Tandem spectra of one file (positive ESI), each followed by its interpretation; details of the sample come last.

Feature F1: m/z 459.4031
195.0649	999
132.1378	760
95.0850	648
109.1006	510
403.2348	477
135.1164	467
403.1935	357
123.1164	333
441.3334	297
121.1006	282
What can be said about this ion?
Ion formula probably C27H55O5+. A better scan would help confirm this. RT 653 s.
Fragment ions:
95.0850: C7H11+
109.1006: C8H13+
121.1006: C9H13+
123.1164: C9H15+
135.1164: C10H15+

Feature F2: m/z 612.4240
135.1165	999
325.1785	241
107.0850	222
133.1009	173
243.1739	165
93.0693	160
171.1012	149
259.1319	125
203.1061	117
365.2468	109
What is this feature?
Candidate ion formulas, none certain: C37H58NO6+ (score 0.83, explains 96%). Under C37H58NO6+: assigned ions: 365.2468 C25H33O2+, 325.1785 C21H25O3+, 259.1319 C16H19O3+, 243.1739 C17H23O+, 203.1061 C13H15O2+, 171.1012 C9H15O3+, 135.1165 C10H15+, 133.1009 C10H13+, 107.0850 C8H11+, 93.0693 C7H9+. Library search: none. RT 668 s.

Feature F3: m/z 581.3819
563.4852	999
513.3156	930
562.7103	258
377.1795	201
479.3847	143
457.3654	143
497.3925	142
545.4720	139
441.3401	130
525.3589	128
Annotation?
Ion formula probably C36H53O6+. A better scan would help confirm this. Some main peaks are unassigned, so the spectrum may be mixed. RT 669 s.

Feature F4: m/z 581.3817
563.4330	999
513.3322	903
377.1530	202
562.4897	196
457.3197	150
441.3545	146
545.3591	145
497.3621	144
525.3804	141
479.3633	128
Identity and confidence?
Ion formula probably C36H53O6+. A better scan would help confirm this. RT 658 s.

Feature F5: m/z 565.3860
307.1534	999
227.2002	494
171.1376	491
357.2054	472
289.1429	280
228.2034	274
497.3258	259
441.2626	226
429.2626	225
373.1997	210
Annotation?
Ion formula probably C36H53O5+. RT 651 s.
Fragment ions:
171.1376: C10H19O2+
227.2002: C14H27O2+
289.1429: C17H21O4+
307.1534: C17H23O5+
357.2054: C22H29O4+
373.1997: C22H29O5+
429.2626: C26H37O5+
441.2626: C27H37O5+
497.3258: C31H45O5+

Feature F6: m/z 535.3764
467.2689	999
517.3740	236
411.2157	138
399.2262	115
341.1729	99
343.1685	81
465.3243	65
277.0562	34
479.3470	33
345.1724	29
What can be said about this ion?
Ion formula probably C35H51O4+. A better scan would help confirm this. Some main peaks are unassigned, so the spectrum may be mixed. RT 650 s.

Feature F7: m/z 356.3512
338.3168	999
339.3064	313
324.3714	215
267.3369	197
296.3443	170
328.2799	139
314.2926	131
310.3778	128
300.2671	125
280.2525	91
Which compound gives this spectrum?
The ion is C22H46NO2+. RT 666 s.

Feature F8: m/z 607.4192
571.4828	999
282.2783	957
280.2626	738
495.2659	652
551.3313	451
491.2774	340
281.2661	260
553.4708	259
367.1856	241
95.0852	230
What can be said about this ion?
Ion formula probably C35H59O8+. A better scan would help confirm this. Some main peaks are unassigned, so the spectrum may be mixed. RT 656 s.

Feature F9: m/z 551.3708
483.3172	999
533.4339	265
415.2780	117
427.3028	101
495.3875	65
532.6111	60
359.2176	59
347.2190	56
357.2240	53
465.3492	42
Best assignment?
Ion formula probably C35H51O5+. A better scan would help confirm this. Some main peaks are unassigned, so the spectrum may be mixed. RT 650 s.

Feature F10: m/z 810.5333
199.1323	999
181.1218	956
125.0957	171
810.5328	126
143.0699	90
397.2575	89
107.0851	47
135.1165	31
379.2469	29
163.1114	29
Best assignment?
Tentatively CCC1CC2CCC(O2)C(C)C(=O)OC(C(C)C)CC2CCC(O2)C(C)C(=O)OC(CC)CC2CCC(O2)C(C)C(=O)OC(C)CC2CCC(O2)C(C)C(=O)O1 or a related isomer (C44H72O12, [M+NH4]+). RT 670 s.
Structure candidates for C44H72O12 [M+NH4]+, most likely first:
Tetranactin, CCC1CC2CCC(O2)C(C)C(=O)OC(CC)CC2CCC(O2)C(C)C(=O)OC(CC)CC2CCC(O2)C(C)C(=O)OC(CC)CC2CCC(O2)C(C)C(=O)O1 (0.30)
CCC1CC2CCC(O2)C(C)C(=O)OC(C(C)C)CC2CCC(O2)C(C)C(=O)OC(CC)CC2CCC(O2)C(C)C(=O)OC(C)CC2CCC(O2)C(C)C(=O)O1 (0.15)
CCC1CC2CCC(O2)C(C)C(=O)OC(C)CC2CCC(O2)C(C)C(=O)OC(C(C)C)CC2CCC(O2)C(C)C(=O)OC(CC)CC2CCC(O2)C(C)C(=O)O1 (0.10)
other (0.45)
Fragment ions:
107.0851: C8H11+
125.0957: C8H13O+
143.0699: C7H11O3+
181.1218: C11H17O2+
199.1323: C11H19O3+
397.2575: C22H37O6+
810.5328: precursor

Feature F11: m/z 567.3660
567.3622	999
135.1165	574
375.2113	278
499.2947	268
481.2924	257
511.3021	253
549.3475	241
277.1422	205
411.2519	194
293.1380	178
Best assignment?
Neutral losses: C4H8 to 511.3021. Low-mass fragments fit 135.1165 C10H15+. Formula: undetermined. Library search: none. RT 658 s.

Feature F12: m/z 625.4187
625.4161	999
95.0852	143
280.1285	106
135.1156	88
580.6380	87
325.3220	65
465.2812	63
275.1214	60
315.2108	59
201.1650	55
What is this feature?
Ion formula probably C37H57N2O6+. A better scan would help confirm this. RT 665 s.

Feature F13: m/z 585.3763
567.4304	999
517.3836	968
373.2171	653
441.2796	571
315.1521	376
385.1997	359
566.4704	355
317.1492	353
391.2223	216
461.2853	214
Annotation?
Ion formula probably C35H53O7+. A better scan would help confirm this. Some main peaks are unassigned, so the spectrum may be mixed. RT 654 s.

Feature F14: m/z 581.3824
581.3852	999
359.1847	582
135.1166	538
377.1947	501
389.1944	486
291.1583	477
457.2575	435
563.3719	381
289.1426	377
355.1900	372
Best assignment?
Ion formula probably C36H53O6+. RT 649 s.
Fragment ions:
135.1166: C10H15+
289.1426: C17H21O4+
291.1583: C17H23O4+
355.1900: C22H27O4+
359.1847: C21H27O5+
377.1947: C21H29O6+
389.1944: C22H29O6+
457.2575: C27H37O6+
563.3719: C36H51O5+
581.3852: precursor

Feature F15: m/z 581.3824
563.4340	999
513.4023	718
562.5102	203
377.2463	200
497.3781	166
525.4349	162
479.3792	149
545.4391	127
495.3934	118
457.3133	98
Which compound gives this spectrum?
Ion formula probably C36H53O6+. Some main peaks are unassigned, so the spectrum may be mixed. RT 649 s.

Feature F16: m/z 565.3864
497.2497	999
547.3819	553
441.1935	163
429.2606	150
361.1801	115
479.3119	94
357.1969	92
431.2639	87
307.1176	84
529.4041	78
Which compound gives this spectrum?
Ion formula probably C36H53O5+. A better scan would help confirm this. Some main peaks are unassigned, so the spectrum may be mixed. RT 670 s.

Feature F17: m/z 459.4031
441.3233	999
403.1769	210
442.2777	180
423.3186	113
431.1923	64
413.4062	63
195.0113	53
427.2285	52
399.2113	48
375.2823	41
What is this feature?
Ion formula probably C27H55O5+. A better scan would help confirm this. Some main peaks are unassigned, so the spectrum may be mixed. RT 654 s.

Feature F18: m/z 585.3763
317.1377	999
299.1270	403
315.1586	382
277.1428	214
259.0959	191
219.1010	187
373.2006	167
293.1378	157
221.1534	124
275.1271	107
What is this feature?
Ion formula probably C35H53O7+. RT 654 s.
Fragment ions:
219.1010: C13H15O3+
221.1534: C14H21O2+
259.0959: C15H15O4+
275.1271: C16H19O4+
277.1428: C16H21O4+
293.1378: C16H21O5+
299.1270: C18H19O4+
315.1586: C19H23O4+
317.1377: C18H21O5+
373.2006: C22H29O5+

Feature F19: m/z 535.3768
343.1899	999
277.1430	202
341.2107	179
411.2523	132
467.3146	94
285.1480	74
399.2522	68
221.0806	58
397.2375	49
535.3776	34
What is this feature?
Ion formula probably C35H51O4+. RT 671 s.
Fragment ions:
221.0806: C12H13O4+
277.1430: C16H21O4+
285.1480: C18H21O3+
341.2107: C22H29O3+
343.1899: C21H27O4+
397.2375: C25H33O4+
399.2522: C25H35O4+
411.2523: C26H35O4+
467.3146: C30H43O4+
535.3776: precursor

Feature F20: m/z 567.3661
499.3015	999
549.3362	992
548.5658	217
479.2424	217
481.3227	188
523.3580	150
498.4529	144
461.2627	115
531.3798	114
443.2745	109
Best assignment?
Ion formula probably C35H51O6+. A better scan would help confirm this. Some main peaks are unassigned, so the spectrum may be mixed. RT 668 s.

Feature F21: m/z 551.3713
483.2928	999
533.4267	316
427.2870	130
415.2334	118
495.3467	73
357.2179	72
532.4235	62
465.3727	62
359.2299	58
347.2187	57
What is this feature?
Ion formula probably C35H51O5+. A better scan would help confirm this. Some main peaks are unassigned, so the spectrum may be mixed. RT 660 s.

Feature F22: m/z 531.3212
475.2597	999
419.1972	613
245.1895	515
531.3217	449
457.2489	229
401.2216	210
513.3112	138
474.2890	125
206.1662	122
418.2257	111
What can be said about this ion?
Neutral losses: H2O to 513.3112, C4H8 to 475.2597. Candidate ion formulas, none certain: C31H48O5P+ (score 0.48, explains 100%). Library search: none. RT 659 s.

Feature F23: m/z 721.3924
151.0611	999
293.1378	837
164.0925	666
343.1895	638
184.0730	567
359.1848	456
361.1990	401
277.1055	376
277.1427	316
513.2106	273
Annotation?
Low-mass fragments fit 164.0925 C7H10N5+, 151.0611 C6H7N4O+. Formula: undetermined. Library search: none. RT 652 s.

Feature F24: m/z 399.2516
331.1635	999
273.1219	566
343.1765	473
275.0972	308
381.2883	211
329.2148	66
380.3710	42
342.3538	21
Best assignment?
The ion is C25H35O4+. A better scan would help confirm this. Some main peaks are unassigned, so the spectrum may be mixed. RT 654 s.

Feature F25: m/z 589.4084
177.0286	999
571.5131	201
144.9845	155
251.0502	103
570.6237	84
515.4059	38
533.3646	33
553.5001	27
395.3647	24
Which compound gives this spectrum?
Ion formula probably C30H62KO8+. Another ion of the same compound would help confirm this. Some main peaks are unassigned, so the spectrum may be mixed. RT 660 s.

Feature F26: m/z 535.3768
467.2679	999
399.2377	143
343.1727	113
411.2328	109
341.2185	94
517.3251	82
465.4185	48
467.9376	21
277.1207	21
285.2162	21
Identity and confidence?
Ion formula probably C35H51O4+. A better scan would help confirm this. Some main peaks are unassigned, so the spectrum may be mixed. RT 672 s.

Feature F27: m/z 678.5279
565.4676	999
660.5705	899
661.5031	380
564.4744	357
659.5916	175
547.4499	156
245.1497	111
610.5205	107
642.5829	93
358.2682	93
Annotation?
Likely inorganic or metal-containing ion. A better scan would help confirm this. RT 666 s.

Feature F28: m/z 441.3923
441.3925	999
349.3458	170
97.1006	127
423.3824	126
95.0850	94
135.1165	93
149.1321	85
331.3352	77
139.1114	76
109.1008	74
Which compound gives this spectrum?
A weak lead: MG 24:1, C27H52O4, [M+H]+. RT 647 s.
Fragment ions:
95.0850: C7H11+
97.1006: C7H13+
109.1008: C8H13+
135.1165: C10H15+
139.1114: C9H15O+
149.1321: C11H17+
331.3352: C24H43+
349.3458: C24H45O+
423.3824: C27H51O3+
441.3925: precursor

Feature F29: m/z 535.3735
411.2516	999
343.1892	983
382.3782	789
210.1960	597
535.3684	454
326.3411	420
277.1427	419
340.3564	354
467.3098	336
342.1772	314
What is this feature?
Ion formula probably C35H51O4+. A better scan would help confirm this. RT 662 s.

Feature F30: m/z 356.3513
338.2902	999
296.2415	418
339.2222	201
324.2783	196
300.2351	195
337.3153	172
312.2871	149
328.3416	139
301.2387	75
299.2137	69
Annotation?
Ion formula probably C22H46NO2+. RT 652 s.

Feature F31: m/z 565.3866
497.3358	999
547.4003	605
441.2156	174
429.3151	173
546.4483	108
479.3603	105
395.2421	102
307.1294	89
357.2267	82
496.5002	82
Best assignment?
Ion formula probably C36H53O5+. A better scan would help confirm this. Some main peaks are unassigned, so the spectrum may be mixed. RT 661 s.

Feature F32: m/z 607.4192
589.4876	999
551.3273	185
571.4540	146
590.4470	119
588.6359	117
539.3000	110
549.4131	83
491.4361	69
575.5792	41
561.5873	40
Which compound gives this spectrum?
Ion formula probably C35H59O8+. A better scan would help confirm this. Some main peaks are unassigned, so the spectrum may be mixed. RT 656 s.

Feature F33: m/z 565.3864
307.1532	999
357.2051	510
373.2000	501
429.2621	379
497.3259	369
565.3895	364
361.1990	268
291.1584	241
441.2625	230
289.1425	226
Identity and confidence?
Likely formula C36H52O5 ([M+H]+, ion C36H53O5+). Likely class: Prenol lipids. RT 670 s.
Structure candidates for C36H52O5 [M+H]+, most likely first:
CCC(C)C(=O)C12C(=O)C3=C(OC(C)(C)C4OC34)C(CC=C(C)C)(CC(CC=C(C)C)C1(C)CCC=C(C)C)C2=O (in silico) (0.10)
CCC(C)C(=O)C12C(=O)C3(CC=C(C)CCC=C(C)C)CC(C(C4OC4(C)C)C(CC=C(C)C)(C3=O)C1=O)C2(C)C (0.04)
other (0.86)
Fragment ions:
289.1425: C17H21O4+
291.1584: C17H23O4+
307.1532: C17H23O5+
357.2051: C22H29O4+
361.1990: C21H29O5+
373.2000: C22H29O5+
429.2621: C26H37O5+
441.2625: C27H37O5+
497.3259: C31H45O5+
565.3895: precursor

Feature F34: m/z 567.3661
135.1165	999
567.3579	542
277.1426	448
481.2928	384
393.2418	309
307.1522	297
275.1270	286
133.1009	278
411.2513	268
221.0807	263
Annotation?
Candidate ion formulas, none certain: C35H51O6+ (score 0.68, explains 87%). Under C35H51O6+: fragment formulas: 481.2928 C30H41O5+, 411.2513 C26H35O4+, 393.2418 C26H33O3+, 307.1522 C17H23O5+, 277.1426 C16H21O4+, 275.1270 C16H19O4+, 221.0807 C12H13O4+, 135.1165 C10H15+, 133.1009 C10H13+. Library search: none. RT 667 s.

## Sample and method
Source given for the study: soil microbial community
MS platform: LTQ Orbitrap Velos Pro
Material: arid grassland soil
Method: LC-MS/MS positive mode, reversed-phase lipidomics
Time: 90 min after wet-up
Treatment: rewetting with water to 19% gravimetric water
Dataset: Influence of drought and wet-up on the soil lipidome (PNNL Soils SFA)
